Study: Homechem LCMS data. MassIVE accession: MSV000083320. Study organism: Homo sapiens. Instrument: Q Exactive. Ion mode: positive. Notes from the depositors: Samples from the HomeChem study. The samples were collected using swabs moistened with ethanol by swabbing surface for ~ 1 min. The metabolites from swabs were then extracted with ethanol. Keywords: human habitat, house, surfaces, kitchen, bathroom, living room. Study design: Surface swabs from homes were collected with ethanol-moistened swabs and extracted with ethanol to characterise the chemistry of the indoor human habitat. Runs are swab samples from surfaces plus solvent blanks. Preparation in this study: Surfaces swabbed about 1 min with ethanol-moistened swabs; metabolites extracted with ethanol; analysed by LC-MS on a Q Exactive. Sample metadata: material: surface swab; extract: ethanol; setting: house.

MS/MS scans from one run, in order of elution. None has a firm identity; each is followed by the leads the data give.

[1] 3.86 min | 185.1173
153.0547 (100), 125.0594 (45, C7H9O2+ loss of C3H8O), 111.0803 (43, C7H11O+ loss of C3H6O2), 93.0698 (36, C7H9+ loss of C3H8O3), 157.1014 (35), 154.0622 (30), 97.0646 (29, C6H9O+ loss of C4H8O2), 139.0751 (25, C8H11O2+ loss of C2H6O), 143.1178 (22), 143.0856 (19)
ID: Ion formula C10H17O3+; adduct and structure open. May be an in-source fragment. Estimated probability 0.97.

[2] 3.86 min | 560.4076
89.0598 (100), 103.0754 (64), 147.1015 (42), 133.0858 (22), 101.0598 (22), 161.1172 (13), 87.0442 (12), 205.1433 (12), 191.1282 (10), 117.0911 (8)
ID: Candidate ion formulas, none certain: C30H59NO6P+ (score 0.66, explains 97%). Top candidate: [M+H]+ of C30H58NO6P. If C30H59NO6P+: fragments: 161.1172 C8H17O3+, 147.1015 C7H15O3+, 117.0911 C6H13O2+, 103.0754 C5H11O2+, 101.0598 C5H9O2+, 87.0442 C4H7O2+. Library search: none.

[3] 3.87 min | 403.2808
123.0804 (100, C8H11O+), 81.0699 (53, C6H9+), 217.1435 (52, C11H21O4+), 95.0855 (46, C7H11+), 243.1226 (45, C12H19O5+), 151.0757 (44, C9H11O2+), 79.0543 (39, C6H7+), 125.0960 (37, C8H13O+), 99.0440 (37, C5H7O2+), 331.2090 (35)
ID: Ion formula probably C20H39N2O6+. This ion alone may not settle the call. Estimated probability 0.55.

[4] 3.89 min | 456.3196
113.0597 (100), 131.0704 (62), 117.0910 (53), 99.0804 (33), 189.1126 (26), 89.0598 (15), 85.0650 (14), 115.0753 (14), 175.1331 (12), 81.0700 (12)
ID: Low-mass fragments fit 131.0704 C6H11O3+, 117.0910 C6H13O2+, 113.0597 C6H9O2+, 99.0804 C6H11O+, 89.0598 C4H9O2+, 85.0650 C5H9O+, 81.0700 C6H9+. Formula: undetermined. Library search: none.

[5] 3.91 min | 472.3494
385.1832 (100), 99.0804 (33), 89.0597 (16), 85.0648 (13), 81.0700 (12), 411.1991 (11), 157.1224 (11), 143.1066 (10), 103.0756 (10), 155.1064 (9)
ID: Ion formula probably C22H50NO9+. This scan alone may not settle the call.

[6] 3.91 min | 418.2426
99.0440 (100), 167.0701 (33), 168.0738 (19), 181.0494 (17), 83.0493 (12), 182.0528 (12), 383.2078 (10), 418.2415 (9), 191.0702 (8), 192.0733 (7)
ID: Low-mass fragments fit 99.0440 C5H7O2+, 83.0493 C5H7O+. Formula: undetermined. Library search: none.

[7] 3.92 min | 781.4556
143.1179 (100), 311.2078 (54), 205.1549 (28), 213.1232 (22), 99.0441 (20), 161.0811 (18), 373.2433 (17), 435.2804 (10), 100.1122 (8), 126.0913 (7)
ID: Low-mass fragments fit 143.1179 C7H15N2O+, 100.1122 C6H14N+, 99.0441 C5H7O2+. Formula: undetermined. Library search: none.

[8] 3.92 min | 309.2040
162.0676 (100, C10H10O2+•), 137.0597 (88, C8H9O2+), 133.0648 (80, C9H9O+), 235.0755 (79), 107.0491 (77, C7H7O+), 205.1223 (50, C13H17O2+), 161.0596 (45, C10H9O2+), 99.0441 (42, C5H7O2+), 105.0700 (42, C8H9+), 291.1945 (42, C18H27O3+ loss of H2O)
ID: Ion formula probably C18H29O4+. Estimated probability 0.79.
